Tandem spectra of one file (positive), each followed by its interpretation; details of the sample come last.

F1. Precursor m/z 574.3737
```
85.102 ; intensité 256 = C6H13+
89.061 ; intensité 899
133.086 ; intensité 393
321.258 ; intensité 237 = C24H33+
339.268 ; intensité 273 = C24H35O+
413.266 ; intensité 299
468.348 ; intensité 906 = C30H46NO3+ (C3H6O4 lost)
469.352 ; intensité 318
484.311 ; intensité 329 = C29H42NO5+ (C4H10O2 lost)
485.322 ; intensité 1000
486.336 ; intensité 260
486.349 ; intensité 271
556.363 ; intensité 380 = C33H50NO6+ (H2O lost)
574.374 ; intensité 350 = C33H52NO7+ (precursor)
```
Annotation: Ion formula probably C33H52NO7+. A better scan would help confirm this. Retention time: 13.5 min.

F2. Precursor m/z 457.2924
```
73.066 ; intensité 59 = C4H9O+
89.061 ; intensité 108
95.086 ; intensité 70 = C7H11+
100.113 ; intensité 188
101.060 ; intensité 67 = C5H9O2+
105.070 ; intensité 128 = C8H9+
109.102 ; intensité 67 = C8H13+
115.076 ; intensité 80 = C6H11O2+
133.086 ; intensité 49
135.117 ; intensité 52 = C10H15+
143.071 ; intensité 87
205.195 ; intensité 50 = C15H25+
213.127 ; intensité 67
457.292 ; intensité 1000 = C26H42NaO5+ (precursor)
```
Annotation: Likely formula C26H42O5 ([M+Na]+, ion C26H42NaO5+). Class: Steroids and steroid derivatives. Another ion of the same compound would help confirm this. Retention time: 13.4 min.

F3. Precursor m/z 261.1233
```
70.066 ; intensité 103 = C4H8N+ (C10H9NO3 lost)
73.066 ; intensité 257 = C4H9O+ (C10H8N2O2 lost)
86.061 ; intensité 453 = C4H8NO+ (C10H9NO2 lost)
105.070 ; intensité 109 = C8H9+ (C6H8N2O3 lost)
114.055 ; intensité 124 = C5H8NO2+ (C9H9NO lost)
120.081 ; intensité 1000 = C8H10N+ (C6H7NO3 lost)
129.055 ; intensité 107 = C6H9O3+ (C8H8N2 lost)
134.097 ; intensité 102 = C9H12N+ (C5H5NO3 lost)
171.066 ; intensité 122
189.076 ; intensité 175
215.118 ; intensité 94 = C13H15N2O+ (CH2O2 lost)
219.174 ; intensité 103
233.128 ; intensité 121 = C13H17N2O2+ (CO lost)
261.124 ; intensité 988 = C14H17N2O3+ (precursor)
```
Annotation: Ion formula probably C14H17N2O3+. Class: Carboxylic acids and derivatives. Retention time: 13.6 min.

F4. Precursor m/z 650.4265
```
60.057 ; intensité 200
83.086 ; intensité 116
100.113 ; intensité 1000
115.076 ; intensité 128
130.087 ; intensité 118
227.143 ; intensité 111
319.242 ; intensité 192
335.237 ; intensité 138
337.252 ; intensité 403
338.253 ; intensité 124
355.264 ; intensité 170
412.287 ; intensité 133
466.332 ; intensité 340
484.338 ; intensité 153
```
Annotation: Tentative formulas, best first: C36H60NO9+ (score 0.38, explains 97%). Low-mass fragments fit 100.113 C6H14N+, 83.086 C6H11+. Retention time: 13.5 min.

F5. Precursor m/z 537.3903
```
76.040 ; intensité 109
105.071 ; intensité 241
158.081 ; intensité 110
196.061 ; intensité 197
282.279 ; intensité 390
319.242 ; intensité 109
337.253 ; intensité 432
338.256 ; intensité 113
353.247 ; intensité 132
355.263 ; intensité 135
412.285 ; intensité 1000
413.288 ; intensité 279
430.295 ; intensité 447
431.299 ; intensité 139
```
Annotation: Low-mass fragments fit 105.071 C8H9+, 76.040 C2H6NO2+. Retention time: 13.5 min.

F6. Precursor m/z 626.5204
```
57.071 ; intensité 479 = C4H9+
71.087 ; intensité 602 = C5H11+
73.066 ; intensité 244 = C4H9O+
85.102 ; intensité 528 = C6H13+
87.045 ; intensité 186 = C4H7O2+
89.061 ; intensité 622
101.061 ; intensité 614 = C5H9O2+
105.071 ; intensité 205 = C8H9+
115.076 ; intensité 1000 = C6H11O2+
135.081 ; intensité 172 = C9H11O+
143.071 ; intensité 407
227.083 ; intensité 953
229.080 ; intensité 268
540.368 ; intensité 191
```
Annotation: Ion formula probably C33H72NO9+. Retention time: 13.4 min.

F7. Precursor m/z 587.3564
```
89.060 ; intensité 138
100.113 ; intensité 316
105.070 ; intensité 164 = C8H9+
135.081 ; intensité 635 = C9H11O+
139.076 ; intensité 407 = C8H11O2+
163.075 ; intensité 195
181.086 ; intensité 1000 = C10H13O3+
227.084 ; intensité 181
335.237 ; intensité 223 = C24H31O+
353.247 ; intensité 396 = C24H33O2+
371.258 ; intensité 323 = C24H35O3+
372.261 ; intensité 144
526.351 ; intensité 929
527.354 ; intensité 357
```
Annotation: Ion formula probably C34H51O8+. Another ion of the same compound would help confirm this. Retention time: 13.4 min.

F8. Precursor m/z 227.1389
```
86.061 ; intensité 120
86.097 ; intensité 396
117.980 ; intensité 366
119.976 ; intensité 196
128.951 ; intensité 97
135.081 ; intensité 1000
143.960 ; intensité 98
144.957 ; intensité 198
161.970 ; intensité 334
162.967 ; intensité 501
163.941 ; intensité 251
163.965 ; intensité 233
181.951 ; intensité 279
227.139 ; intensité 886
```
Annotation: Likely formula C11H18N2O3 ([M+H]+, ion C11H19N2O3+). Retention time: 13.4 min.

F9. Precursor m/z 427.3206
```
73.066 ; intensité 561 = C4H9O+
81.071 ; intensité 561 = C6H9+
95.086 ; intensité 560 = C7H11+
100.113 ; intensité 1000
101.060 ; intensité 524 = C5H9O2+
105.070 ; intensité 994 = C8H9+
107.086 ; intensité 454 = C8H11+
115.076 ; intensité 427 = C6H11O2+
127.076 ; intensité 501 = C7H11O2+
161.133 ; intensité 371 = C12H17+
163.148 ; intensité 316 = C12H19+
355.263 ; intensité 409 = C24H35O2+ (C4H8O lost)
357.280 ; intensité 407 = C24H37O2+ (C4H6O lost)
427.322 ; intensité 408 = C28H43O3+ (precursor)
```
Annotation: Ion formula probably C28H43O3+. Retention time: 13.6 min.

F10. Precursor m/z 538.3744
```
57.071 ; intensité 107 = C4H9+
71.087 ; intensité 164 = C5H11+
85.102 ; intensité 133 = C6H13+
89.060 ; intensité 128
100.113 ; intensité 116
105.070 ; intensité 188 = C8H9+
115.076 ; intensité 447 = C6H11O2+
281.295 ; intensité 214
282.279 ; intensité 1000 = C18H36NO+
283.282 ; intensité 209
299.306 ; intensité 230
335.237 ; intensité 118
353.247 ; intensité 183
485.325 ; intensité 234
```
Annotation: Ion formula probably C30H52NO7+. Retention time: 13.4 min.

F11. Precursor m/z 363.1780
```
57.071 ; intensité 163 = C4H9+
69.071 ; intensité 136 = C5H9+
71.050 ; intensité 168 = C4H7O+
73.066 ; intensité 260 = C4H9O+
101.060 ; intensité 980 = C5H9O2+
105.071 ; intensité 975 = C8H9+
115.076 ; intensité 1000 = C6H11O2+
129.092 ; intensité 211 = C7H13O2+
143.071 ; intensité 481
143.107 ; intensité 297 = C8H15O2+
171.102 ; intensité 342 = C9H15O3+ (C9H13NaO3 lost)
185.118 ; intensité 583 = C10H17O3+ (C8H11NaO3 lost)
275.161 ; intensité 120 = C15H24NaO3+ (C3H4O3 lost)
363.177 ; intensité 564 = C18H28NaO6+ (precursor)
```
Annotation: Likely formula C18H28O6 ([M+Na]+, ion C18H28NaO6+). Retention time: 13.4 min.

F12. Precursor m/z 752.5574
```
57.071 ; intensité 475 = C4H9+
79.055 ; intensité 308 = C6H7+
81.071 ; intensité 389 = C6H9+
89.061 ; intensité 1000
93.071 ; intensité 332 = C7H9+
95.086 ; intensité 621 = C7H11+
107.086 ; intensité 292 = C8H11+
120.967 ; intensité 632
121.102 ; intensité 313 = C9H13+
133.087 ; intensité 423
164.008 ; intensité 484 = C2H8NNaO4P+
233.191 ; intensité 323 = C16H25O+
277.216 ; intensité 270
389.304 ; intensité 290
```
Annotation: Probably PE O-36:2, C41H80NO7P, as [M+Na]+. Another ion of the same compound would help confirm this. Retention time: 13.5 min.

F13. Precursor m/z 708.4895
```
57.071 ; intensité 329 = C4H9+
87.045 ; intensité 244 = C4H7O2+
89.061 ; intensité 1000 = C4H9O2+
121.065 ; intensité 166 = C8H9O+
133.086 ; intensité 597 = C6H13O3+
147.081 ; intensité 138 = C10H11O+
165.091 ; intensité 116 = C10H13O2+
177.112 ; intensité 99 = C8H17O4+
227.083 ; intensité 622
229.080 ; intensité 100
233.190 ; intensité 316 = C16H25O+
277.217 ; intensité 366 = C18H29O2+
278.219 ; intensité 85
335.238 ; intensité 88 = C24H31O+
```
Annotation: Tentatively Octoxynol-11, CC(C)(C)CC(C)(C)c1ccc(OCCOCCOCCOCCOCCOCCOCCOCCOCCOCCOCCO)cc1 or a related isomer (C36H66O12, [M+NH4]+). Retention time: 13.5 min.
Candidates for C36H66O12 [M+NH4]+, with the chance of each: Octoxynol-11, CC(C)(C)CC(C)(C)c1ccc(OCCOCCOCCOCCOCCOCCOCCOCCOCCOCCOCCO)cc1: 0.11; CCCCCCCCc1ccc(OCCOCCOCCOCCOCCOCCOCCOCCOCCOCCOCCO)cc1: 0.05; something else: 0.84

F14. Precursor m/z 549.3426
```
73.029 ; intensité 71 = C3H5O2+
89.061 ; intensité 76
100.113 ; intensité 86
101.061 ; intensité 66 = C5H9O2+
105.071 ; intensité 123 = C8H9+
143.070 ; intensité 107
211.148 ; intensité 65 = C16H19+
229.159 ; intensité 78 = C16H21O+
335.237 ; intensité 315
336.239 ; intensité 87
353.247 ; intensité 476 = C24H33O2+ (C7H16O6 lost)
354.251 ; intensité 146
371.258 ; intensité 1000 = C24H35O3+ (C7H14O5 lost)
372.262 ; intensité 260
```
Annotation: Likely formula C31H48O8 ([M+H]+, ion C31H49O8+). Retention time: 13.5 min.

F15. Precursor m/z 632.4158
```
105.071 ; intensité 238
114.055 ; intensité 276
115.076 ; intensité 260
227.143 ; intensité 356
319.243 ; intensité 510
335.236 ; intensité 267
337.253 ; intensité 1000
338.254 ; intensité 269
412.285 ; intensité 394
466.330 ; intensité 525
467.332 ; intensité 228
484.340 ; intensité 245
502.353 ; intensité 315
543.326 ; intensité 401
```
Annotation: Low-mass fragments fit 114.055 C5H8NO2+, 105.071 C8H9+. Retention time: 13.5 min.

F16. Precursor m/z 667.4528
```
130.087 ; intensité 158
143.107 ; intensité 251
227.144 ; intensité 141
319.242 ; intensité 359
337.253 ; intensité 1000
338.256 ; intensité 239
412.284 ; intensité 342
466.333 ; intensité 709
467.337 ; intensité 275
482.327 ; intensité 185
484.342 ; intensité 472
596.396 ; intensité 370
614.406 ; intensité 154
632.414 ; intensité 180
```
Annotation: Unassigned. Retention time: 13.5 min.

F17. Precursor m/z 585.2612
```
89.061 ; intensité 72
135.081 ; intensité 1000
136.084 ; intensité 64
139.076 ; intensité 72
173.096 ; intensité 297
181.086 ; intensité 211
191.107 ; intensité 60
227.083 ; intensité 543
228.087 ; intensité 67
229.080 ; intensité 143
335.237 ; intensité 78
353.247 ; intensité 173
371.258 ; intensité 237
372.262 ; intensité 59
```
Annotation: Low-mass fragments fit 89.061 C4H9O2+. Retention time: 13.6 min.

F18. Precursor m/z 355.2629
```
81.071 ; intensité 198 = C6H9+
95.086 ; intensité 313 = C7H11+
101.060 ; intensité 715 = C5H9O2+
105.070 ; intensité 405 = C8H9+
107.086 ; intensité 149 = C8H11+
109.102 ; intensité 221 = C8H13+
115.076 ; intensité 1000 = C6H11O2+
121.101 ; intensité 153 = C9H13+
135.117 ; intensité 185 = C10H15+
147.117 ; intensité 169 = C11H15+
149.133 ; intensité 177 = C11H17+
247.169 ; intensité 182 = C16H23O2+ (C8H12 lost)
308.900 ; intensité 443
355.263 ; intensité 774 = C24H35O2+ (precursor)
```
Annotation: Likely formula C24H38O4 ([M+H-2H2O]+, ion C24H35O2+). Retention time: 13.5 min.

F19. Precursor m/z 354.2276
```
73.066 ; intensité 45 = C4H9O+
81.071 ; intensité 35
89.060 ; intensité 39
95.086 ; intensité 51 = C7H11+
100.113 ; intensité 34
101.060 ; intensité 628 = C5H9O2+
105.071 ; intensité 396 = C8H9+
115.076 ; intensité 1000 = C6H11O2+
116.079 ; intensité 75
135.117 ; intensité 34
215.128 ; intensité 44 = C11H19O4+ (C8H13NO lost)
308.900 ; intensité 184
309.899 ; intensité 34
335.238 ; intensité 45
```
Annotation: Likely formula C19H28O5 ([M+NH4]+, ion C19H32NO5+). Retention time: 13.5 min.

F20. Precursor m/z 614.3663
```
87.045 ; intensité 122 = C4H7O2+
454.293 ; intensité 32
526.350 ; intensité 1000 = C30H49NNaO5+ (C3H4O3 lost)
527.354 ; intensité 351
528.356 ; intensité 50
```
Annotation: Likely formula C33H53NO8 ([M+Na]+, ion C33H53NNaO8+). Another ion of the same compound would help confirm this. Retention time: 13.5 min.

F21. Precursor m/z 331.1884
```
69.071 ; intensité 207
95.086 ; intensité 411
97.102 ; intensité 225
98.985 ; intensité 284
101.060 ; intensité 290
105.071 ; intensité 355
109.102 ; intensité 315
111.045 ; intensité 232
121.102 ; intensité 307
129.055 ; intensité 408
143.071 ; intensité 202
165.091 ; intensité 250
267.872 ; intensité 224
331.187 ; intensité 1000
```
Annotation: Tentative formulas, best first: C20H27O4+ (score 0.75, explains 77%). The first would be C20H26O4 as [M+H]+. If C20H27O4+: main product ions: 165.091 C10H13O2+, 129.055 C6H9O3+, 121.102 C9H13+, 111.045 C6H7O2+, 109.102 C8H13+, 105.071 C8H9+, 101.060 C5H9O2+, 97.102 C7H13+, 95.086 C7H11+, 69.071 C5H9+. Retention time: 13.5 min.

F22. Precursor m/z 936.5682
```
73.065 ; intensité 35
87.045 ; intensité 141 = C4H7O2+
89.061 ; intensité 670 = C4H9O2+
105.071 ; intensité 1000 = C8H9+
106.074 ; intensité 95
121.065 ; intensité 46 = C8H9O+
131.086 ; intensité 37
133.087 ; intensité 220 = C6H13O3+
147.080 ; intensité 106 = C10H11O+
149.096 ; intensité 41 = C10H13O+
177.111 ; intensité 30
225.127 ; intensité 269 = C16H17O+
226.132 ; intensité 44
```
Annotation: Ion formula probably C50H82NO15+. Retention time: 13.4 min.

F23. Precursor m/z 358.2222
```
81.071 ; intensité 654 = C6H9+
83.086 ; intensité 358 = C6H11+
95.086 ; intensité 988 = C7H11+
105.071 ; intensité 337 = C8H9+
109.102 ; intensité 1000 = C8H13+
115.076 ; intensité 381 = C6H11O2+
116.053 ; intensité 297
121.102 ; intensité 339 = C9H13+
123.117 ; intensité 287 = C9H15+
135.081 ; intensité 319 = C9H11O+
135.117 ; intensité 339 = C10H15+
149.132 ; intensité 302 = C11H17+
163.149 ; intensité 275 = C12H19+ (C6H13NO6 lost)
215.179 ; intensité 261 = C16H23+ (C2H9NO6 lost)
```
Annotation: Likely formula C18H28O6 ([M+NH4]+, ion C18H32NO6+). Retention time: 13.5 min.

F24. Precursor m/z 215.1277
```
60.045 ; intensité 120
73.066 ; intensité 147 = C4H9O+ (C7H10O3 lost)
87.045 ; intensité 32
101.060 ; intensité 444 = C5H9O2+ (C6H10O2 lost)
115.076 ; intensité 1000 = C6H11O2+ (C5H8O2 lost)
116.079 ; intensité 78
```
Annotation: Ion formula probably C11H19O4+. Retention time: 13.5 min.

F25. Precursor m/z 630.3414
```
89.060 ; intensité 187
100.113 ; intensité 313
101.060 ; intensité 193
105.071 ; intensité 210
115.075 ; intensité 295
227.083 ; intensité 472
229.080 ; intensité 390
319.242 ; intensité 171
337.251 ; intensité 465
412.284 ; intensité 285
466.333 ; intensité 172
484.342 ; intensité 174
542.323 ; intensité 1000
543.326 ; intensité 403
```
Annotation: Low-mass fragments fit 105.071 C8H9+, 100.113 C6H14N+, 89.060 C4H9O2+. Often a marker: 89.060 (polyethylene glycol unit); isomers are possible. Retention time: 13.5 min.

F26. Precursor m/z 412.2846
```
76.040 ; intensité 291 = C2H6NO2+
100.113 ; intensité 663 = C6H14N+
105.071 ; intensité 264 = C8H9+
115.076 ; intensité 183 = C6H11O2+
143.071 ; intensité 148
158.081 ; intensité 481 = C7H12NO3+
163.025 ; intensité 199
213.164 ; intensité 192 = C16H21+ (C10H17NO3 lost)
227.180 ; intensité 220 = C17H23+ (C9H15NO3 lost)
241.195 ; intensité 250 = C18H25+ (C8H13NO3 lost)
319.242 ; intensité 326 = C24H31+ (C2H7NO3 lost)
337.253 ; intensité 1000 = C24H33O+ (C2H5NO2 lost)
338.256 ; intensité 282
412.284 ; intensité 855 = C26H38NO3+ (precursor)
```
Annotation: Ion formula probably C26H38NO3+. Retention time: 13.5 min.

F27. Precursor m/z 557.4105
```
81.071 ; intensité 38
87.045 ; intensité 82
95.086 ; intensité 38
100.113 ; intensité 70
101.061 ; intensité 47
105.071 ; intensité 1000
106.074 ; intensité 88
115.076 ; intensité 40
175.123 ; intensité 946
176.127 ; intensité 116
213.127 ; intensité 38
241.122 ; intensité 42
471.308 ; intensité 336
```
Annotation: Low-mass fragments fit 105.071 C8H9+, 100.113 C6H14N+, 87.045 C4H7O2+. Retention time: 13.4 min.

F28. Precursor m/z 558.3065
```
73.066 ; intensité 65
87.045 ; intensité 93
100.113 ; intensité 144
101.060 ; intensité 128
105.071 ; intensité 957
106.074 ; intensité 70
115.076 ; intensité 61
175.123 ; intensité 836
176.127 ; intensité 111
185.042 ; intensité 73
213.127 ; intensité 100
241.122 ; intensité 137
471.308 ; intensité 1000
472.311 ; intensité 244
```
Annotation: Low-mass fragments fit 105.071 C8H9+, 101.060 C5H9O2+, 100.113 C6H14N+, 87.045 C4H7O2+, 73.066 C4H9O+. Retention time: 13.4 min.

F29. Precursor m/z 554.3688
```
71.087 ; intensité 218 = C5H11+
87.045 ; intensité 474 = C4H7O2+
89.061 ; intensité 533
100.113 ; intensité 428
105.070 ; intensité 283 = C8H9+
115.076 ; intensité 669 = C6H11O2+
143.071 ; intensité 264
321.258 ; intensité 335
339.269 ; intensité 709
340.273 ; intensité 213
357.279 ; intensité 210 = C24H37O2+ (C6H15NO6 lost)
376.258 ; intensité 261
431.316 ; intensité 1000 = C27H43O4+ (C3H9NO4 lost)
432.320 ; intensité 293
```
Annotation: Ion formula probably C30H52NO8+. Retention time: 13.5 min.

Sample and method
Sample origin: Fusarium fujikuroi
Acquired on: Q Exactive
Study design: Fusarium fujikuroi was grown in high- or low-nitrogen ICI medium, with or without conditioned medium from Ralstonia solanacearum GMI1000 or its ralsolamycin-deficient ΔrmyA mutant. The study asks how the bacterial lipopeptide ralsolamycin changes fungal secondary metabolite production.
Material: culture extract
Medium: high-nitrogen ICI medium (60 mM NH4NO3)
Treatment: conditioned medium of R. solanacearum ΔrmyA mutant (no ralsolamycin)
Project: Fusarium
